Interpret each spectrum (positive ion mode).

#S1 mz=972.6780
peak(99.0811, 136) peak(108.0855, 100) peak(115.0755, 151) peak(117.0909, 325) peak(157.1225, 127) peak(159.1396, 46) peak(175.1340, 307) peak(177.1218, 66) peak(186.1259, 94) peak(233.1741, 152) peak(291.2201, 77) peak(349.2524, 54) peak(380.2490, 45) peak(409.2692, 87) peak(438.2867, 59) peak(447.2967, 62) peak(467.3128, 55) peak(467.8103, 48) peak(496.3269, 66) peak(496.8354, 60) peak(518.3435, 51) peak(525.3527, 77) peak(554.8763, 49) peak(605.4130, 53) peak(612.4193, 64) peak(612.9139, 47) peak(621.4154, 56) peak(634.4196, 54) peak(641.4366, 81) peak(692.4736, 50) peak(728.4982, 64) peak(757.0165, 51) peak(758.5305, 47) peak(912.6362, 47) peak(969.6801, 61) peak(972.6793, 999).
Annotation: Low-mass fragments fit 157.1225 C9H17O2+, 115.0755 C6H11O2+, 99.0811 C6H11O+. tR 7.4 min.

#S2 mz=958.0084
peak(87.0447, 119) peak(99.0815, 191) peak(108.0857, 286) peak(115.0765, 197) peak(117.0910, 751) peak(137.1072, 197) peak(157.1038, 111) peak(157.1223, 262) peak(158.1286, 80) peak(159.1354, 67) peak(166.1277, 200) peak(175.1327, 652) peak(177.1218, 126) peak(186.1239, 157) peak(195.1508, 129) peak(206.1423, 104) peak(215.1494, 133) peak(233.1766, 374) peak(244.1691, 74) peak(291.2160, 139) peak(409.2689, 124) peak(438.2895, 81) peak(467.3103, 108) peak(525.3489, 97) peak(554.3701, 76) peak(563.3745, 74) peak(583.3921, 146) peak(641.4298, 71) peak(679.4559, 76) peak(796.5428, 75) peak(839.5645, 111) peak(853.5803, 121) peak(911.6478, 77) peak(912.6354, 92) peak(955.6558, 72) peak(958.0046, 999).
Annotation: Low-mass fragments fit 137.1072 C8H13N2+, 87.0447 C4H7O2+. tR 7.4 min.

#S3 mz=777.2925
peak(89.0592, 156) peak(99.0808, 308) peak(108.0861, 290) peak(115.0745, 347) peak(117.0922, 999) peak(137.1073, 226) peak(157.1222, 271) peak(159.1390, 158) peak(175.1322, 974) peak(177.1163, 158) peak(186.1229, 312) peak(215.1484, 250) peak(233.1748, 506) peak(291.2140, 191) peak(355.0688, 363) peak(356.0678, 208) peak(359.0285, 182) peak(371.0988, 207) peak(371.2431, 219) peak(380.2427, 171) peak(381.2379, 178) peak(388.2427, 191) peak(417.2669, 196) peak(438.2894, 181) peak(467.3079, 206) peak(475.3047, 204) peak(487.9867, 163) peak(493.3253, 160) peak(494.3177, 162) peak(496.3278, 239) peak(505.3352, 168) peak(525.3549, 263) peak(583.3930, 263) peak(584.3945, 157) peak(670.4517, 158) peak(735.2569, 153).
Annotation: Low-mass fragments fit 159.1390 C9H19O2+, 137.1073 C8H13N2+, 99.0808 C6H11O+, 89.0592 C4H9O2+. Often a marker: 89.0592 (polyethylene glycol unit); isomers are possible. tR 7.4 min.

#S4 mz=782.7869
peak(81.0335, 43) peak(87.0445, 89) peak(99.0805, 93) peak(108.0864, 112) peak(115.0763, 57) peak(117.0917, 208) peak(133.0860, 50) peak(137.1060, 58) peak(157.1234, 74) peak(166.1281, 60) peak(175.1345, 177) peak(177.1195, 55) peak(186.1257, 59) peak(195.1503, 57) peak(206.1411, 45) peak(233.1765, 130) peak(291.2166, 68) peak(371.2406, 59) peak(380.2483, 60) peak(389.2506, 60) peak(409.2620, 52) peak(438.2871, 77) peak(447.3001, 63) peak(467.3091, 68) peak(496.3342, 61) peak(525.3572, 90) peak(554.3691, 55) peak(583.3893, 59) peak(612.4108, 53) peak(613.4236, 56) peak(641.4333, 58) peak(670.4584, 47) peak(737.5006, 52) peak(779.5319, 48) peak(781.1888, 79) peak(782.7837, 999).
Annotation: Low-mass fragments fit 157.1234 C9H17O2+, 117.0917 C6H13O2+, 115.0763 C6H11O2+, 87.0445 C4H7O2+. tR 7.4 min.

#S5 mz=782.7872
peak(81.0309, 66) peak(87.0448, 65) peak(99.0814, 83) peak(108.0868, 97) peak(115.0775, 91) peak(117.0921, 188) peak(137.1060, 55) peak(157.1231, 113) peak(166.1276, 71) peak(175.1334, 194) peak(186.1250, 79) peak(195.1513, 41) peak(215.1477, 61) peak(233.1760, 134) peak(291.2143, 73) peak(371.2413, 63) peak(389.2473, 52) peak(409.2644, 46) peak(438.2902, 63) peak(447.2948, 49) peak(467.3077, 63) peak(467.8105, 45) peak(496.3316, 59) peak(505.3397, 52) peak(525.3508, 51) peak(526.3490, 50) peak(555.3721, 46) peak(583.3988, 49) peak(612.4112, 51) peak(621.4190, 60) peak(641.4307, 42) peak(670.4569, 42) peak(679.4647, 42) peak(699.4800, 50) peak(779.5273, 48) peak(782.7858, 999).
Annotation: Low-mass fragments fit 157.1231 C9H17O2+, 99.0814 C6H11O+, 87.0448 C4H7O2+. tR 7.5 min.

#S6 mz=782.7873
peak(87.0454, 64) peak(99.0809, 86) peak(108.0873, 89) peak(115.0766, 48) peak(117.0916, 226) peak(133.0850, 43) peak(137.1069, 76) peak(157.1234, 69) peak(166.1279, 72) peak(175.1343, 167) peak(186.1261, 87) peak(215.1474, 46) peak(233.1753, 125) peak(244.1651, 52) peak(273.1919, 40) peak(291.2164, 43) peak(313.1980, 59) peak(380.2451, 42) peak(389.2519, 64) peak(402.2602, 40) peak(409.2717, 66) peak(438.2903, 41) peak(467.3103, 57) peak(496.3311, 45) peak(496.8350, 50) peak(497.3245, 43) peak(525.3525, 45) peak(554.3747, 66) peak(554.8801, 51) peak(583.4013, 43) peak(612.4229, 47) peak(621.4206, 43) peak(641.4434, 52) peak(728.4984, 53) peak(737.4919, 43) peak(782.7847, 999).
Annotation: Low-mass fragments fit 137.1069 C8H13N2+, 117.0916 C6H13O2+, 99.0809 C6H11O+. tR 7.5 min.

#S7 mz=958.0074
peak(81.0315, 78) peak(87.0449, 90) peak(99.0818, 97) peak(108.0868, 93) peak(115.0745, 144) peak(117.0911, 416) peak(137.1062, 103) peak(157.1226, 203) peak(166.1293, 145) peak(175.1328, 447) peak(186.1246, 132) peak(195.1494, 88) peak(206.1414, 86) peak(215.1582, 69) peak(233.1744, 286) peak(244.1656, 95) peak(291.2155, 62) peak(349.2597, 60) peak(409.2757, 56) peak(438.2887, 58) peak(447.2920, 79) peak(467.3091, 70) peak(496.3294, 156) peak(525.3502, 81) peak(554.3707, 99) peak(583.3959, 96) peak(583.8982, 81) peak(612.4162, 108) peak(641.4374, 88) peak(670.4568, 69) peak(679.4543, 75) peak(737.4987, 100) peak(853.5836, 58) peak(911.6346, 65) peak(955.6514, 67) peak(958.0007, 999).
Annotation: Low-mass fragments fit 157.1226 C9H17O2+, 87.0449 C4H7O2+. tR 7.5 min.

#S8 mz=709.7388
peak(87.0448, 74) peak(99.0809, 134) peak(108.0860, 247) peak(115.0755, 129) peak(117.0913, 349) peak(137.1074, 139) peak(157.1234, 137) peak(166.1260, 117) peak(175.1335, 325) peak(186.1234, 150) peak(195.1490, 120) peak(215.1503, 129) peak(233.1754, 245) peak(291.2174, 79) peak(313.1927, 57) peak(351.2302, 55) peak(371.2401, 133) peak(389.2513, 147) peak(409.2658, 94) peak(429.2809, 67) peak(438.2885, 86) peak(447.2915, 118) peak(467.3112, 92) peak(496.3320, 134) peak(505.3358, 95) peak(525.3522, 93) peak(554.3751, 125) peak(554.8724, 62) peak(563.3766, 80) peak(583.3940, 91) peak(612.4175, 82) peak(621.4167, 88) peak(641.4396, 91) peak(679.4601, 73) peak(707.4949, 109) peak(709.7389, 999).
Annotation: Low-mass fragments fit 137.1074 C8H13N2+, 117.0913 C6H13O2+, 115.0755 C6H11O2+, 99.0809 C6H11O+, 87.0448 C4H7O2+. tR 7.5 min.

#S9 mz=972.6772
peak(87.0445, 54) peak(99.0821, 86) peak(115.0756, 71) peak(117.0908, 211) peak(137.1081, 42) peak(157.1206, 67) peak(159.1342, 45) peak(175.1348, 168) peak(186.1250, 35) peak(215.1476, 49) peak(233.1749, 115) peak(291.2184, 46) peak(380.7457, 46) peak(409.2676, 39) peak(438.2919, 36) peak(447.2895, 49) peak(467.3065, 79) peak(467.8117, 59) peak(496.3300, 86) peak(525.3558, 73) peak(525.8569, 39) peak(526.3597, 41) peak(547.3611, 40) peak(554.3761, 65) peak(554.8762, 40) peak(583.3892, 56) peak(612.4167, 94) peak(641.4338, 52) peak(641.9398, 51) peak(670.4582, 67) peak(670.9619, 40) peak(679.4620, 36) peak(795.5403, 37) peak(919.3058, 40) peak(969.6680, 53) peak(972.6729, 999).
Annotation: Low-mass fragments fit 137.1081 C8H13N2+, 115.0756 C6H11O2+, 87.0445 C4H7O2+. tR 7.5 min.

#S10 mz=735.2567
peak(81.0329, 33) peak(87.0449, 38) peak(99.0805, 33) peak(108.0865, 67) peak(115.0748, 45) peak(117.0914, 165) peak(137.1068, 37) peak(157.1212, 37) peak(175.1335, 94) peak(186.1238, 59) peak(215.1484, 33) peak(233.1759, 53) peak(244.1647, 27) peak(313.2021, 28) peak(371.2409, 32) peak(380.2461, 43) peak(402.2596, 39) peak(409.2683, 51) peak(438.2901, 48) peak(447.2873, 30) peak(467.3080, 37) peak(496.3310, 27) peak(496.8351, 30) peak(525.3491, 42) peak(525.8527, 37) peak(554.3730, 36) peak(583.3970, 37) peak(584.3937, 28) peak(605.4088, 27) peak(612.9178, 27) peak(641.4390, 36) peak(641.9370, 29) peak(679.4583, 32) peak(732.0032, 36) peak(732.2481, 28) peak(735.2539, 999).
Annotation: Low-mass fragments fit 137.1068 C8H13N2+, 117.0914 C6H13O2+, 87.0449 C4H7O2+. tR 7.6 min.

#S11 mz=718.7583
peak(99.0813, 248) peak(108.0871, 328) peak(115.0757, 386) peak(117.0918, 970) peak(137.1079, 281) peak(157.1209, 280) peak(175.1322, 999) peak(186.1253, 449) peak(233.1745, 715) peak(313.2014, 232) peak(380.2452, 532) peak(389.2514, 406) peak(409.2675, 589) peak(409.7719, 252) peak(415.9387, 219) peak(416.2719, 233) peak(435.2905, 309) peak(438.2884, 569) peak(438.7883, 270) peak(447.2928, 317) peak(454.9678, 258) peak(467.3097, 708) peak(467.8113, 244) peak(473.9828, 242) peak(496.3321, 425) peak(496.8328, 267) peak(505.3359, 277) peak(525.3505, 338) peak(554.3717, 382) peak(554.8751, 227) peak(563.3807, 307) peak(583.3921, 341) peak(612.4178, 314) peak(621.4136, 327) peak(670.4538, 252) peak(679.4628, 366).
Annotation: Low-mass fragments fit 137.1079 C8H13N2+, 117.0918 C6H13O2+, 115.0757 C6H11O2+, 99.0813 C6H11O+. tR 7.6 min.

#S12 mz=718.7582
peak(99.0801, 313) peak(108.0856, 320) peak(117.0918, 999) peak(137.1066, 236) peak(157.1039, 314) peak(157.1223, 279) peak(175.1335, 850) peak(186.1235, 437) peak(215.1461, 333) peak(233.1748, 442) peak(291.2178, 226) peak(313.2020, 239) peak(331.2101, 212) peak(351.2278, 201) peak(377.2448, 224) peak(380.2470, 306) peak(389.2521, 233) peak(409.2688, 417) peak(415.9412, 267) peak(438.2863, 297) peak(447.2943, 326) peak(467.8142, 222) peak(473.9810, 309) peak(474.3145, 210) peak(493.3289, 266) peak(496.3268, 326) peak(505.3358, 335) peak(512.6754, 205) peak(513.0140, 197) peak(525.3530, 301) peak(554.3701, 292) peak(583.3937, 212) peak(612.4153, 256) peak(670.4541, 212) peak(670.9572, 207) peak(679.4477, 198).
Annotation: Low-mass fragments fit 117.0918 C6H13O2+. tR 7.6 min.

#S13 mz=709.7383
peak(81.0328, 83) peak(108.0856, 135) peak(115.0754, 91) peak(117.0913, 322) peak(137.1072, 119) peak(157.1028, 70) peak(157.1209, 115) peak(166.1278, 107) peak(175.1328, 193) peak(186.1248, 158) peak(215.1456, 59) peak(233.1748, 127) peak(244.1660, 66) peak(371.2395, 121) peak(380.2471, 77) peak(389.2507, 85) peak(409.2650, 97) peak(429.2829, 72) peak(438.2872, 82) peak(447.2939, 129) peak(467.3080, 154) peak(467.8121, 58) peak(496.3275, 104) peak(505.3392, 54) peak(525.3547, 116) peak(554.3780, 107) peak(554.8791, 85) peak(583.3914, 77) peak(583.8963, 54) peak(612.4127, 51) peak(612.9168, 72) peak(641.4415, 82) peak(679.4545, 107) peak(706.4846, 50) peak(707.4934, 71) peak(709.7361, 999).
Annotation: Low-mass fragments fit 137.1072 C8H13N2+, 117.0913 C6H13O2+. tR 7.6 min.

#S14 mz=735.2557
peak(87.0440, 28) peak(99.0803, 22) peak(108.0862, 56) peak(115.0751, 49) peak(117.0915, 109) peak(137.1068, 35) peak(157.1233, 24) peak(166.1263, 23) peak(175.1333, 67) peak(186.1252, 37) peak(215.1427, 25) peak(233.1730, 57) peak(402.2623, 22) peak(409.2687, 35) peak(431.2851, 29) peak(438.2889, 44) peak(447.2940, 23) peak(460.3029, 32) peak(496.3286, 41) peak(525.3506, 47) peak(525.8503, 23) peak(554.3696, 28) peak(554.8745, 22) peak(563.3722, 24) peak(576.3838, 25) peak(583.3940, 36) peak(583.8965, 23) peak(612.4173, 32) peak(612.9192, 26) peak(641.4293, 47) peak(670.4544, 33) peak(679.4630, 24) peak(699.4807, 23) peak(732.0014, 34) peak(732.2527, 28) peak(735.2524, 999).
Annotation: Low-mass fragments fit 157.1233 C9H17O2+, 137.1068 C8H13N2+, 117.0915 C6H13O2+, 87.0440 C4H7O2+. tR 7.6 min.

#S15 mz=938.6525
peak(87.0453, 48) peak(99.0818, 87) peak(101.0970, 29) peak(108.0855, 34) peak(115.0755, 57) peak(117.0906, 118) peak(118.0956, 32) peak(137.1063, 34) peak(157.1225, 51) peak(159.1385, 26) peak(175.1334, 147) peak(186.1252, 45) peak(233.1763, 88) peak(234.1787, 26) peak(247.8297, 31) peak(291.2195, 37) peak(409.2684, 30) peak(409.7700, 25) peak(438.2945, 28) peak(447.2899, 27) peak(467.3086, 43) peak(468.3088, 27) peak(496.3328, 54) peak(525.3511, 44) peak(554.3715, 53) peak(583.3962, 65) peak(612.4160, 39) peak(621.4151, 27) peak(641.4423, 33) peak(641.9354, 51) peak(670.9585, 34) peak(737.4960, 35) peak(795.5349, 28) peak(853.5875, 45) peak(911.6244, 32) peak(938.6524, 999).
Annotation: Low-mass fragments fit 159.1385 C9H19O2+, 115.0755 C6H11O2+, 101.0970 C6H13O+. tR 7.6 min.

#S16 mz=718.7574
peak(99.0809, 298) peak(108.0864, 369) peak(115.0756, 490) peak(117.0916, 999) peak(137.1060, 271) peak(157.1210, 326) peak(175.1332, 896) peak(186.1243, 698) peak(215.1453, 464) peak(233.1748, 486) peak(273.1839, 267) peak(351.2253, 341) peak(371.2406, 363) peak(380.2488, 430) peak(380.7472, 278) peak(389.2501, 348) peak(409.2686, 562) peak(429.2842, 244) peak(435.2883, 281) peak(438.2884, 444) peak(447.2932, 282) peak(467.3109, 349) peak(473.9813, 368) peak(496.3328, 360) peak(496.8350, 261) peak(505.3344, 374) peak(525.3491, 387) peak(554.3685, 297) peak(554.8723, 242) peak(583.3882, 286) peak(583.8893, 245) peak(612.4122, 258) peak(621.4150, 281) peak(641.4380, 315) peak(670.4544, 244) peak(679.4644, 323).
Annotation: Low-mass fragments fit 117.0916 C6H13O2+, 115.0756 C6H11O2+, 99.0809 C6H11O+. tR 7.7 min.

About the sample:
Species: Escherichia coli
Acquired on: impact HD
Study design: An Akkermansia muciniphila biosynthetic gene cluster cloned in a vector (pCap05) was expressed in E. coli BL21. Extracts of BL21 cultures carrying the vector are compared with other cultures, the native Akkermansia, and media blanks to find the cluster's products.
Extract: methanol-water (4:1)
Dataset: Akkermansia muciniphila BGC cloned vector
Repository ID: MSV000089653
